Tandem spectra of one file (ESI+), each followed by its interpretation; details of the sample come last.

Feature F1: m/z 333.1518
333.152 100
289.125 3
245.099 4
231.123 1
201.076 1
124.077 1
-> Ion C13H26NaO8+, likely [M+Na]+ of C13H26O8; structure open. A better scan would help confirm this. (p = 0.74). Eluted at 122 s.

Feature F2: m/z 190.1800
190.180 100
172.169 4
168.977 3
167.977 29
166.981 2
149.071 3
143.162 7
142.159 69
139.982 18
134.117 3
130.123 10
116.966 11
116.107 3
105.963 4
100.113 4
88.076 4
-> Main product ions: 142.159 C9H20N+, 130.123 C7H16NO+. Ion C10H24NO2+, likely [M+H]+ of C10H23NO2; structure open. (p = 0.75). Eluted at 122 s.

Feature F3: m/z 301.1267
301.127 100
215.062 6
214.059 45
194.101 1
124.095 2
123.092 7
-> Ion C13H18N4NaO3+, likely [M+Na]+ of C13H18N4O3; structure open. This ion alone may not settle the call. (p = 0.79). Eluted at 122 s.

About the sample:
Sample origin: Homo sapiens
Acquired on: Q Exactive
Preparation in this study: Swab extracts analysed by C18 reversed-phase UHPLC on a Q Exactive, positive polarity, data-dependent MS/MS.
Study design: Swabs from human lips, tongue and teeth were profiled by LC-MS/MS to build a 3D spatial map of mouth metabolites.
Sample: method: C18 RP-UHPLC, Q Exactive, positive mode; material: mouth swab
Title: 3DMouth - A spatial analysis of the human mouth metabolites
